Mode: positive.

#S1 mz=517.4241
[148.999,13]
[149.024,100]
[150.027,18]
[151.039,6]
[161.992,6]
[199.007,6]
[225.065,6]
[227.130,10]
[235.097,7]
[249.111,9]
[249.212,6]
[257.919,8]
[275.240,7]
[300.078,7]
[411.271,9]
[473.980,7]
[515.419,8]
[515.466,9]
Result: Tentative composition C33H57O4+. Estimated probability 0.57. RT = 10.1 min.
Annotated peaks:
- 149.024 = C8H5O3+
- 151.039 = C8H7O3+
- 235.097 = C13H15O4+
- 249.111 = C14H17O4+

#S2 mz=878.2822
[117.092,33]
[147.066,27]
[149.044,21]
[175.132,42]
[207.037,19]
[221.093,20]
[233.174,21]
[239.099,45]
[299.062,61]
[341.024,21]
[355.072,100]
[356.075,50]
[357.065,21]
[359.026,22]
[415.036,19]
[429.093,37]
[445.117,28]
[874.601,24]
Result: Unassigned. RT = 9.5 min

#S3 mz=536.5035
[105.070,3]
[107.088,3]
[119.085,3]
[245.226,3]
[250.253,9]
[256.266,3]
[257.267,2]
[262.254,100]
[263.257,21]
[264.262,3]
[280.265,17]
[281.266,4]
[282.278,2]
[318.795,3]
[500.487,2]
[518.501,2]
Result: Tentatively the lipid Cer 34:2;O2 (C34H65NO3, [M+H]+). Estimated probability 0.54. RT = 9.6 min.
Annotated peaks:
- 250.253 = C17H32N+
- 262.254 = C18H32N+
- 280.265 = C18H34NO+

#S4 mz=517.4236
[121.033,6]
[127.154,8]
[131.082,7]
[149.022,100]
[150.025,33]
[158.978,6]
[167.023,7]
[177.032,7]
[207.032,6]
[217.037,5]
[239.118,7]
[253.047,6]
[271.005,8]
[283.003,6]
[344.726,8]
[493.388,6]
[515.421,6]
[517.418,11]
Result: Tentative composition C33H57O4+. A better scan would help confirm this. RT = 10.1 min

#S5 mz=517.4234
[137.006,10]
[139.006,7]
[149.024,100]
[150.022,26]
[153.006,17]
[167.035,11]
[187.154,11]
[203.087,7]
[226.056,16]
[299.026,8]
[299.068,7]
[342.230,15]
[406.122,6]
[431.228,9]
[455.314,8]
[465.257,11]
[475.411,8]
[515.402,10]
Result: Tentative composition C33H57O4+. Class: Benzene and substituted derivatives. Estimated probability 0.74. RT = 10.0 min.
Annotated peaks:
- 149.024 = C8H5O3+
- 167.035 = C8H7O4+
- 475.411 = C31H55O3+ (loss of C2H2O)

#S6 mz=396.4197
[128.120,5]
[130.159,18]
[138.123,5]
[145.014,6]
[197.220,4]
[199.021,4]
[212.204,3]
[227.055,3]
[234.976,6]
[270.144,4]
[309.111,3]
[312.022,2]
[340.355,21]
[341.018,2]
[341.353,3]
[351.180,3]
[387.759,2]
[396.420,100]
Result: Tentative composition C26H54NO+. RT = 9.9 min

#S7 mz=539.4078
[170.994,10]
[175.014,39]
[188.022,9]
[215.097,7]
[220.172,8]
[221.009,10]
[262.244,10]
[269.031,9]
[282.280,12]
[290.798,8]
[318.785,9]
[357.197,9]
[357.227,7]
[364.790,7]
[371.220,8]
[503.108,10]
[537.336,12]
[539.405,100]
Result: Tentative composition C33H56NaO4+. This ion alone may not settle the call. RT = 10.0 min

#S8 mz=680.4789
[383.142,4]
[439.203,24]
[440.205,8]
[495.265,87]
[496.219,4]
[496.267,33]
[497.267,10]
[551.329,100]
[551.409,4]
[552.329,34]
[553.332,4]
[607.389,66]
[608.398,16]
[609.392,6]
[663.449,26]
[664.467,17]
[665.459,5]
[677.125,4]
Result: [M+NH4]+ of C42H63O4P, probably Tris(2,4-di-tert-butylphenyl)phosphate, CC(C)(C)c1ccc(OP(=O)(Oc2ccc(C(C)(C)C)cc2C(C)(C)C)Oc2ccc(C(C)(C)C)cc2C(C)(C)C)c(C(C)(C)C)c1. Class: Organic phosphoric acids and derivatives. Estimated probability 0.79. RT = 10.4 min.
Candidates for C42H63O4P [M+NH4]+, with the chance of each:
- Tris(2,4-di-tert-butylphenyl)phosphate, CC(C)(C)c1ccc(OP(=O)(Oc2ccc(C(C)(C)C)cc2C(C)(C)C)Oc2ccc(C(C)(C)C)cc2C(C)(C)C)c(C(C)(C)C)c1, p=79%
- other, p=21%
Annotated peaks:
- 383.142 = C22H24O4P+
- 439.203 = C26H32O4P+
- 495.265 = C30H40O4P+
- 551.329 = C34H48O4P+
- 607.389 = C38H56O4P+ (loss of C4H11N)
- 663.449 = C42H64O4P+ (loss of NH3)

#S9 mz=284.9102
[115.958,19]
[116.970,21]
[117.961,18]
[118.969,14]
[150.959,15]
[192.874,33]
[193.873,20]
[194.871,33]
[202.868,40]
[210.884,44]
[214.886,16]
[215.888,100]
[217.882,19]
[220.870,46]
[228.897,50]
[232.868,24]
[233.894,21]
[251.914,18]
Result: Reads as inorganic or metal-containing ion. A better scan would help confirm this. Estimated probability 0.78. RT = 10.2 min

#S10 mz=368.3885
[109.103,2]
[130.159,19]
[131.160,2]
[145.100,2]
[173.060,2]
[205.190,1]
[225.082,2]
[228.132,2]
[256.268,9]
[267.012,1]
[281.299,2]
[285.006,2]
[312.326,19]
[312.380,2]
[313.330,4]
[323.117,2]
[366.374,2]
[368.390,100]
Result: Tentative composition C24H50NO+. A better scan would help confirm this. Estimated probability 0.81. RT = 9.3 min.
Annotated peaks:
- 130.159 = C8H20N+
- 312.326 = C20H42NO+ (loss of C4H8)
- 368.390 = precursor

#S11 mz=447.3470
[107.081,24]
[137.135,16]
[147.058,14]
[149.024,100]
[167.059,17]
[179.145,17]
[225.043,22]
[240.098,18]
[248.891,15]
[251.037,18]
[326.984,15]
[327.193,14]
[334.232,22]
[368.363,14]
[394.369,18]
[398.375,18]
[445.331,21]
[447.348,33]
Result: Tentative composition C28H47O4+. Some main peaks are unassigned, so the spectrum may be mixed. RT = 9.0 min

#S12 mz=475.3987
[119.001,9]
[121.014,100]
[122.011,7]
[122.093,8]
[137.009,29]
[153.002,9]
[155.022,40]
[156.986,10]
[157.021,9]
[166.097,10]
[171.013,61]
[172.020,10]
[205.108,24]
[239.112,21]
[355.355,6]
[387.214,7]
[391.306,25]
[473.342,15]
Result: No confident match or formula. RT = 9.5 min

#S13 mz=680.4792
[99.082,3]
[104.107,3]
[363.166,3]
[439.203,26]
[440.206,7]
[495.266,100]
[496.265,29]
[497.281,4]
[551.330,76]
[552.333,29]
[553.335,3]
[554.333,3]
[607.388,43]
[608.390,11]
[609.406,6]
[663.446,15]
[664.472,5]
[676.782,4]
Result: Tentative composition C42H67NO4P+. Class: Organic phosphoric acids and derivatives. Estimated probability 0.86. RT = 10.4 min.
Annotated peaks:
- 439.203 = C26H32O4P+
- 495.266 = C30H40O4P+
- 496.265 = C29H39NO4P+
- 497.281 = C30H42O4P+
- 551.330 = C34H48O4P+
- 607.388 = C38H56O4P+ (loss of C4H11N)
- 609.406 = C38H58O4P+ (loss of C4H9N)

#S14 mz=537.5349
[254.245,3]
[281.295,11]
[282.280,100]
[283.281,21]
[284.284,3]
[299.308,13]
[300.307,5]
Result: [M+H]+ of C34H68N2O2; a weak lead is N-[2-(hexadecanoylamino)ethyl]hexadecanamide, CCCCCCCCCCCCCCCC(=O)NCCNC(=O)CCCCCCCCCCCCCCC or something close to it. Class: Fatty Acyls. Estimated probability 0.68. RT = 10.4 min.
Candidates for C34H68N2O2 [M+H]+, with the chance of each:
- N-[2-(hexadecanoylamino)ethyl]hexadecanamide, CCCCCCCCCCCCCCCC(=O)NCCNC(=O)CCCCCCCCCCCCCCC, p=68%
- other, p=32%
Annotated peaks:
- 281.295 = C18H37N2+
- 282.280 = C18H36NO+
- 299.308 = C18H39N2O+

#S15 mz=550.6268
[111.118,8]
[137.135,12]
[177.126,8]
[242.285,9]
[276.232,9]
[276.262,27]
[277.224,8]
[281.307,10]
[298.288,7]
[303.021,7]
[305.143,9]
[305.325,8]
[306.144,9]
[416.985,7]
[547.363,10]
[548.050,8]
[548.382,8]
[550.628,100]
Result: Tentative composition C38H80N+. RT = 9.8 min

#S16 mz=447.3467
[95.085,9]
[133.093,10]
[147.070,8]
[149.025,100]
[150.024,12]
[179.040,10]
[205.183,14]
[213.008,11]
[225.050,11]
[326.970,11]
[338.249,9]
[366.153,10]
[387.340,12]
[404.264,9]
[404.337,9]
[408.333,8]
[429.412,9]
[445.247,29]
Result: Tentative composition C28H47O4+. Some main peaks are unassigned, so the spectrum may be mixed. RT = 9.1 min

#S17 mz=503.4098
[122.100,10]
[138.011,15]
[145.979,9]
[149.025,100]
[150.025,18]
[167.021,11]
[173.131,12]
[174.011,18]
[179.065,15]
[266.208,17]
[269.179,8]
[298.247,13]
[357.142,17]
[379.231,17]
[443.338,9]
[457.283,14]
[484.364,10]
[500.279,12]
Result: Tentative composition C32H55O4+. RT = 9.9 min

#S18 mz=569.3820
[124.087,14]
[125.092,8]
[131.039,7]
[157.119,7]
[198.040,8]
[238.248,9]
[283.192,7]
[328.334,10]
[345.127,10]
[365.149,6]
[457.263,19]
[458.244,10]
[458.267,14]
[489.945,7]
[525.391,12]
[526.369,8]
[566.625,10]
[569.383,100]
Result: The ion is C33H54NaO6+. This ion alone may not settle the call. RT = 9.9 min

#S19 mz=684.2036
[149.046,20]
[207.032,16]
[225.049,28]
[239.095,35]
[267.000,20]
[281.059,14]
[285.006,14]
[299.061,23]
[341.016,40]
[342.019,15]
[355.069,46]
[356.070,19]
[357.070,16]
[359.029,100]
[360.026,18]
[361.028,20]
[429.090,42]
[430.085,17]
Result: Reads as siloxane background ion. A better scan would help confirm this. Estimated probability 0.93. RT = 10.8 min

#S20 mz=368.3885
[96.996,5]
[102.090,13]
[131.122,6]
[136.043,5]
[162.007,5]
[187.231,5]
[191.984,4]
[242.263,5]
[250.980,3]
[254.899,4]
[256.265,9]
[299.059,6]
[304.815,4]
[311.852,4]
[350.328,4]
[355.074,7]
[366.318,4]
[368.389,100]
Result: Tentative composition C24H50NO+. RT = 9.5 min

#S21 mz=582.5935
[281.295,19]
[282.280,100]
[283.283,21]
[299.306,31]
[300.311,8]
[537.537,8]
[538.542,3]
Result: Likely N-[2-(hexadecanoylamino)ethyl]octadecanamide, CCCCCCCCCCCCCCCCCC(=O)NCCNC(=O)CCCCCCCCCCCCCCC or a close isomer (C36H72N2O2, [M+NH4]+). Estimated probability 0.71. RT = 10.4 min.
Candidates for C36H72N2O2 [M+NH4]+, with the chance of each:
- N-[2-(hexadecanoylamino)ethyl]octadecanamide, CCCCCCCCCCCCCCCCCC(=O)NCCNC(=O)CCCCCCCCCCCCCCC, p=71%
- other, p=29%
Annotated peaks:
- 281.295 = C18H37N2+
- 282.280 = C18H36NO+
- 299.306 = C18H39N2O+
- 537.537 = C34H69N2O2+ (loss of C2H7N)

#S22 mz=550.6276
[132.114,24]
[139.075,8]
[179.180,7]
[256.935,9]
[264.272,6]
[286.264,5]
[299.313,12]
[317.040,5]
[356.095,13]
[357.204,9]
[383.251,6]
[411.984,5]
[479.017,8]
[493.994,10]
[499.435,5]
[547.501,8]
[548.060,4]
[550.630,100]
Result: Tentative composition C38H80N+. RT = 9.4 min

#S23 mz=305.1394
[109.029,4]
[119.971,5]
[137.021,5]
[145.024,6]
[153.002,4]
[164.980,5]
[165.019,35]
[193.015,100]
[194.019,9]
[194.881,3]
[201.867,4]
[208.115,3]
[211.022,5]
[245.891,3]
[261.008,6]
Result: Tentative composition C17H21O5+. Possibly formed in the source. Some main peaks are unassigned, so the spectrum may be mixed. RT = 9.9 min

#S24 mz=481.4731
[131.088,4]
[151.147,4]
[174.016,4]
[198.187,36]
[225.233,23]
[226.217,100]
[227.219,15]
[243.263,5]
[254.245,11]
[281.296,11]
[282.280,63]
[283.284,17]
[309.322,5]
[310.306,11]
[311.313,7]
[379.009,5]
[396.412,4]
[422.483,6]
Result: Candidate ion formulas, none certain: C30H61N2O2+ (46% of fragment height). If right, neutral C30H60N2O2, [M+H]+. Under C30H61N2O2+: fragments: 282.280 C18H36NO+, 281.296 C18H37N2+, 226.217 C14H28NO+, 225.233 C14H29N2+, 198.187 C12H24NO+. RT = 9.1 min

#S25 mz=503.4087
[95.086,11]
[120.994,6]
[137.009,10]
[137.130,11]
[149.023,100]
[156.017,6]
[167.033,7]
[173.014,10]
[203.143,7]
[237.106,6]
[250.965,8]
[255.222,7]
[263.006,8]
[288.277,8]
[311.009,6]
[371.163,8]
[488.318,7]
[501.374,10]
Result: Tentative composition C32H55O4+. Estimated probability 0.68. RT = 9.9 min.
Annotated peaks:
- 95.086 = C7H11+
- 149.023 = C8H5O3+
- 167.033 = C8H7O4+
- 203.143 = C14H19O+

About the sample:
MS platform: maXis
Study design: Oculina patagonica corals and the pathogens Vibrio mediterranei and Vibrio coralliilyticus were studied alone and together, in petri-dish cultures and in coral experiments at 20 and 28 °C. Corals were uninfected, infected, or exposed to vibrios enclosed in dialysis membranes. The aim was to see how Vibrio competition changes coral metabolomes.
Run details: method: C18 reversed phase, ESI positive, maXis Q-TOF; run type: blank
Study: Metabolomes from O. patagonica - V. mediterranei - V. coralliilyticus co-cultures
